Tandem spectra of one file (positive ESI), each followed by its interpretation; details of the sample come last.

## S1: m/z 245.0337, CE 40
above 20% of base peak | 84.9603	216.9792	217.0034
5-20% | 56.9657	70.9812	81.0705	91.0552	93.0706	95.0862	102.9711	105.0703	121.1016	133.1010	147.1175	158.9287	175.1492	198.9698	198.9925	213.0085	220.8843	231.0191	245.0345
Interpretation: By mass alone: 93.0706 C7H9+, 81.0705 C6H9+. No confident formula. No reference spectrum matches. The spectrum may be mixed. Eluted at 715 s.

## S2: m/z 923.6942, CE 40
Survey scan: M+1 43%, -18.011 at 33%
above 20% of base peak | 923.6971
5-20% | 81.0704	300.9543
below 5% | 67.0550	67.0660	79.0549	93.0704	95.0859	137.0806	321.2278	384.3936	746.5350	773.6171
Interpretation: Best ion formula, uncertain: C55H96NaO9+. The call may need more than this one scan. Confidence 0.72. Eluted at 677 s.
Annotated peaks: 67.0550 C5H7+; 79.0549 C6H7+; 81.0704 C6H9+; 93.0704 C7H9+; 95.0859 C7H11+; 137.0806 C5H13O4+; 321.2278 C16H33O6+; 923.6971 precursor

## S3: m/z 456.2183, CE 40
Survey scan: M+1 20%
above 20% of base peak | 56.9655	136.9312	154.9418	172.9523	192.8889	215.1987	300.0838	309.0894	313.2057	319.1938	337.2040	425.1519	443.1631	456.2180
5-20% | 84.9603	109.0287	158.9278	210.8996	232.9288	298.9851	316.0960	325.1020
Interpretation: By mass alone: 109.0287 C6H5O2+. No confident formula. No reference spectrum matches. Eluted at 710 s.

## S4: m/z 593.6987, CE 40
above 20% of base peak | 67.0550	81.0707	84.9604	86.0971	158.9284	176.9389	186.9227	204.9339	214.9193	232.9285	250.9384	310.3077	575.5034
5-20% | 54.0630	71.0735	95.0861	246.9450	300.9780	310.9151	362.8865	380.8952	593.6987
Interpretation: Likely inorganic or metal-containing ion. Confidence 0.65. Eluted at 715 s.

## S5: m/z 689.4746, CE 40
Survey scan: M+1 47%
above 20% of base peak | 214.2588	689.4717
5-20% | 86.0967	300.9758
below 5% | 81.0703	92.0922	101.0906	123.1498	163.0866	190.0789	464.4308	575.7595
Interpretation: By mass alone: 86.0967 C5H12N+, 81.0703 C6H9+. No confident formula. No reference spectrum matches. Eluted at 681 s.

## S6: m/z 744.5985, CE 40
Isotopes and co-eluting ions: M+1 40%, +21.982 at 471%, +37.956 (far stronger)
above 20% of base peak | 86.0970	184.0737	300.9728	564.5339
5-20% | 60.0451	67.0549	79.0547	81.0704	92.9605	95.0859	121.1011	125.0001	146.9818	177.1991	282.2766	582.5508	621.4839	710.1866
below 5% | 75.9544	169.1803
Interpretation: By mass alone: 121.1011 C9H13+, 95.0859 C7H11+, 86.0970 C5H12N+, 81.0704 C6H9+, 79.0547 C6H7+, 67.0549 C5H7+, 60.0451 C2H6NO+. No confident formula. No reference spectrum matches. Eluted at 683 s.

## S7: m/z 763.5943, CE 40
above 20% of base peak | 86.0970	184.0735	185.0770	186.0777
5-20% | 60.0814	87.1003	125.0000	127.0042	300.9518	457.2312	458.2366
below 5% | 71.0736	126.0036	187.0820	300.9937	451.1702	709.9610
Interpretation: Best ion formula, uncertain: C41H84N2O8P+. Confidence 0.68. Eluted at 701 s.
Annotated peaks: 60.0814 C3H10N+; 86.0970 C5H12N+; 125.0000 C2H6O4P+; 184.0735 C5H15NO4P+

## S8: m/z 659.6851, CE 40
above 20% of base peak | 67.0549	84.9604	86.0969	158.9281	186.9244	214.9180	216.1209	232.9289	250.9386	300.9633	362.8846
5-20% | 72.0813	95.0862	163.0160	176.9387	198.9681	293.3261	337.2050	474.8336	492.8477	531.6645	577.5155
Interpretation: Likely inorganic or metal-containing ion. Confidence 0.65. Eluted at 709 s.

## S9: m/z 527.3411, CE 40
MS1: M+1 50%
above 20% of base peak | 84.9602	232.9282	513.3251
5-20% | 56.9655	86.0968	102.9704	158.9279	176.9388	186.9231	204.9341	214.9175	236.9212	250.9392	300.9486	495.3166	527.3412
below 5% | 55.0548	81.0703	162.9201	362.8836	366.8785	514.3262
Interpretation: Precursor loses CH4O to 495.3166. By mass alone: 86.0968 C5H12N+. No confident formula. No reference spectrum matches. Eluted at 708 s.

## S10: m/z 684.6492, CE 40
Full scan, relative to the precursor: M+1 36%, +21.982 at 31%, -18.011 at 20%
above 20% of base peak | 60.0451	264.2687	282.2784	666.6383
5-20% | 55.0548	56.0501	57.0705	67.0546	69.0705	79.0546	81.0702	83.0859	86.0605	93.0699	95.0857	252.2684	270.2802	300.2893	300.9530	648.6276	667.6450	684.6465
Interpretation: The ion is C42H86NO5+. Eluted at 674 s.

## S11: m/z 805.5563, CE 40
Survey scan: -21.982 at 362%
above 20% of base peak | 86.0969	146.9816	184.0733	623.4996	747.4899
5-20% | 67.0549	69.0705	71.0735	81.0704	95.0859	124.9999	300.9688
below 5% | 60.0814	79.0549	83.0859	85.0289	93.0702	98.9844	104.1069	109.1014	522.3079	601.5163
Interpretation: Best ion formula, uncertain: C44H80NNaO8P+. The selected precursor is its M+1 isotope peak. Confidence 0.76. Eluted at 674 s.

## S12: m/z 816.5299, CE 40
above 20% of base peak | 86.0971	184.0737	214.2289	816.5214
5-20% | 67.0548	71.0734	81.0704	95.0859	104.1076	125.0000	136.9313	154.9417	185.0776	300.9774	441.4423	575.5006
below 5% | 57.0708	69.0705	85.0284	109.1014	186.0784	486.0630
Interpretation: By mass alone: 104.1076 C5H14NO+, 95.0859 C7H11+, 86.0971 C5H12N+, 81.0704 C6H9+, 67.0548 C5H7+. No confident formula. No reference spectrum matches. The spectrum may be mixed. Eluted at 692 s.

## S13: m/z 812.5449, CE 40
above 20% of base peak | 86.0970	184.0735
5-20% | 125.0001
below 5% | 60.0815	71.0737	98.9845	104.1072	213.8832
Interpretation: The ion is C44H79NO10P+. Class: Glycerophospholipids. A better scan would help confirm this. Confidence 0.95. The spectrum may be mixed. Eluted at 689 s.
Annotated peaks: 86.0970 C5H12N+; 125.0001 C2H6O4P+; 184.0735 C5H15NO4P+

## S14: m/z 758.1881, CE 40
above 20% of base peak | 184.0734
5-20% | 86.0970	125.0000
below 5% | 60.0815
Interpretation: By mass alone: 86.0970 C5H12N+. Tentative formulas, best first: C28H41NO21P+ 0.31. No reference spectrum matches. The spectrum may be mixed. Eluted at 686 s.

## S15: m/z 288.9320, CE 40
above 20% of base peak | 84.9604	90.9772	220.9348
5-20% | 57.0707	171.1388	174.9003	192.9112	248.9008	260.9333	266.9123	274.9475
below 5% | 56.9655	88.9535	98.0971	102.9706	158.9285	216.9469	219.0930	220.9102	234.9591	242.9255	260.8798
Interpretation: By mass alone: 57.0707 C4H9+. No confident formula. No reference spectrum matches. The spectrum may be mixed. Eluted at 718 s.

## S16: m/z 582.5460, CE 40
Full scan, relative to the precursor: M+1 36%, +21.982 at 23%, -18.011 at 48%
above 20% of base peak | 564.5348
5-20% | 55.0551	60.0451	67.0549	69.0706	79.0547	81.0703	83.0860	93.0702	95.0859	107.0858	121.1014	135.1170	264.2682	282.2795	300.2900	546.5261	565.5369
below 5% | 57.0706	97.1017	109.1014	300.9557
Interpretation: Ion C36H72NO4+, likely [M+H]+ of C36H71NO4; structure open. Confidence 0.97. Eluted at 684 s.
Annotated peaks: 55.0551 C4H7+; 57.0706 C4H9+; 60.0451 C2H6NO+; 67.0549 C5H7+; 69.0706 C5H9+; 79.0547 C6H7+; 81.0703 C6H9+; 83.0860 C6H11+; 93.0702 C7H9+; 95.0859 C7H11+; 107.0858 C8H11+; 121.1014 C9H13+; 135.1170 C10H15+; 282.2795 C18H36NO+; 300.2900 C18H38NO2+; 546.5261 C36H68NO2+; 564.5348 C36H70NO3+

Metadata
Species: Triticum aestivum
Acquired on: Thermo Q Exactive HF-X Orbitrap
Sample: extract: 80% methanol; material: grain; method: positive polarity, C18; strain: Zhoumai 22; chromatography: Reversed phase; Thermo Hypersil GOLD C18 (100 x 2.1mm, 1.9um); cultivar: ZM22
Title: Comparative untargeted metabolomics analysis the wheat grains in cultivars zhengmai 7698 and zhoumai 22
